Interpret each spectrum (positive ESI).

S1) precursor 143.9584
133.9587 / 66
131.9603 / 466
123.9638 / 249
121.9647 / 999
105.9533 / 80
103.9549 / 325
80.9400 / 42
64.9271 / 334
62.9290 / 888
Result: Likely inorganic or metal-containing ion. It comes off at 652 s.

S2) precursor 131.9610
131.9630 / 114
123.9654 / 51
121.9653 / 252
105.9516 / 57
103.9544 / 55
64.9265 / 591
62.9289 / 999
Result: Likely inorganic or metal-containing ion. It comes off at 729 s.

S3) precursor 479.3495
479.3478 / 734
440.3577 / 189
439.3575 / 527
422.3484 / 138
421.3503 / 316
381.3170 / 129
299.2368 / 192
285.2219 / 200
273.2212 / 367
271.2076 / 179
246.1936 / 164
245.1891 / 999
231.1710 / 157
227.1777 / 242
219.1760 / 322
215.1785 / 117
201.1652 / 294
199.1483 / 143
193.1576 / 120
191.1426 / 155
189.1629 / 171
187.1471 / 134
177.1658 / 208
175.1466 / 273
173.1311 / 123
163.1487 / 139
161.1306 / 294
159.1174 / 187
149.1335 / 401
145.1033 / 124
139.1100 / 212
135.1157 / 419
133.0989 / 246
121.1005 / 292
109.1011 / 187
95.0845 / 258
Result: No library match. No formula scored well. Fragments with one fitting formula: 173.1311 C13H17+, 135.1157 C10H15+, 121.1005 C9H13+, 109.1011 C8H13+, 95.0845 C7H11+. It comes off at 448 s.

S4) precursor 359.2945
359.2950 / 365 C24H39O2+ (precursor)
263.2014 / 116
249.1827 / 133
235.1702 / 161
227.1784 / 112 C17H23+ loss of C7H16O2
203.1824 / 106
201.1662 / 138
195.1373 / 288 C12H19O2+ loss of C12H20
187.1464 / 168 C14H19+ loss of C10H20O2
181.1215 / 192 C11H17O2+ loss of C13H22
177.1625 / 109 C13H21+ loss of C11H18O2
177.1276 / 231 C12H17O+ loss of C12H22O
175.1470 / 194 C13H19+ loss of C11H20O2
167.1046 / 114
164.1509 / 95
163.1491 / 380
161.1308 / 161 C12H17+ loss of C12H22O2
159.1190 / 150
149.1320 / 910 C11H17+
149.0986 / 120
147.1155 / 336 C11H15+
145.1001 / 95 C11H13+
136.1203 / 168
135.1158 / 999 C10H15+
133.1003 / 312 C10H13+
123.1171 / 231 C9H15+
121.1007 / 621 C9H13+
119.0846 / 178 C9H11+
109.1007 / 560 C8H13+
107.0838 / 732
105.0681 / 161
95.0850 / 779 C7H11+
93.0695 / 318 C7H9+
91.0538 / 120 C7H7+
81.0686 / 440 C6H9+
79.0535 / 99 C6H7+
Result: [M+H-H2O]+ of C24H40O3; best candidate, uncertain: Lithocholic acid, CC(CCC(=O)O)C1CCC2C3CCC4CC(O)CCC4(C)C3CCC12C. It comes off at 415 s.
Candidates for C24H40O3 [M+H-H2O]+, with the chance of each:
  Lithocholic acid, CC(CCC(=O)O)C1CCC2C3CCC4CC(O)CCC4(C)C3CCC12C, p=0.59
  CC(CCC(=O)O)C1CCC2C3CCC4CCCC(O)C4(C)C3CCC12C, p=0.04
  7alpha-Hydroxy-5beta-cholan-24-oic Acid, CC(CCC(=O)O)C1CCC2C3C(O)CC4CCCCC4(C)C3CCC12C, p=0.03
  something else, p=0.34

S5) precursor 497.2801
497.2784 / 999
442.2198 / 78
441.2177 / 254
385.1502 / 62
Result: Composition C28H43NaO4P+; not identified further. Another ion of the same compound would help confirm this. It comes off at 493 s.

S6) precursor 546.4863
546.4880 / 999 C35H64NO3+ (precursor)
543.3869 / 79
528.4735 / 160 C35H62NO2+ loss of H2O
Result: Composition C35H64NO3+; not identified further. This scan alone may not settle the call. It comes off at 517 s.

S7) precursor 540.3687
505.3473 / 185
504.3477 / 618
496.3441 / 67
483.2498 / 115
342.2084 / 41
340.2722 / 109
339.2672 / 402 C24H35O+
322.2617 / 123
321.2575 / 227 C24H33+
297.2604 / 62
297.2230 / 95
248.1272 / 89 C14H18NO3+
243.1704 / 71
229.1940 / 96 C17H25+
229.1605 / 109
227.1755 / 61
215.1813 / 132
213.1643 / 106
211.1485 / 99
203.1751 / 41
203.1484 / 63
199.1462 / 52
189.1641 / 74
187.1450 / 59
184.0705 / 47
173.1317 / 52 C13H17+
171.1186 / 41
167.0912 / 168
166.0860 / 999 C9H12NO2+
163.1495 / 42
149.1304 / 62
147.1150 / 95
135.1173 / 85
123.1164 / 47 C9H15+
120.0796 / 402 C8H10N+
104.1048 / 46
Result: Likely Phe-DCA, CC(CCC(=O)NC(Cc1ccccc1)C(=O)O)C1CCC2C3CCC4CC(O)CCC4(C)C3CC(O)C12C or a close isomer (C33H49NO5, [M+H]+). Likely class: Steroids and steroid derivatives. This scan alone may not settle the call. It comes off at 376 s.
Candidates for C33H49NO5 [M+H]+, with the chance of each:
  Phe-DCA, CC(CCC(=O)NC(Cc1ccccc1)C(=O)O)C1CCC2C3CCC4CC(O)CCC4(C)C3CC(O)C12C, p=0.33
  Phenylalanine conjugated chenodeoxycholic acid, CC(CCC(=O)NC(Cc1ccccc1)C(=O)O)C1CCC2C3C(O)CC4CC(O)CCC4(C)C3CCC12C, p=0.08
  something else, p=0.59

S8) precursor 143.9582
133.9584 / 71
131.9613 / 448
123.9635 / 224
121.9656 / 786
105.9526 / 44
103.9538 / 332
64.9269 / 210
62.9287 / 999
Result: Likely inorganic or metal-containing ion. It comes off at 533 s.

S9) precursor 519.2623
519.2608 / 999 C32H36N2NaO3+ (precursor)
364.1772 / 78
363.1731 / 135 C27H23O+ loss of C5H13N2NaO2
308.1121 / 60
307.1111 / 140 C23H15O+
251.0447 / 59
Result: Tentative composition C32H36N2NaO3+. Another ion of the same compound would help confirm this. It comes off at 495 s.

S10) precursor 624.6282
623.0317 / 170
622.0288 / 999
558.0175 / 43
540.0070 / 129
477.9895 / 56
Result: Tentative composition C40H82NO3+. Much of the strong signal is not assigned to this ion. It comes off at 614 s.

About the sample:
Sample origin: Acinonyx jubatus
MS platform: maXis
Sample: material: feces; treatment: beef-only diet; method: C18 UHPLC, maXis Q-TOF, positive mode; extract: 50% methanol
Project: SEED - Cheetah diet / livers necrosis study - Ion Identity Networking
Tags: cheetah, liver, diet, food, fecal
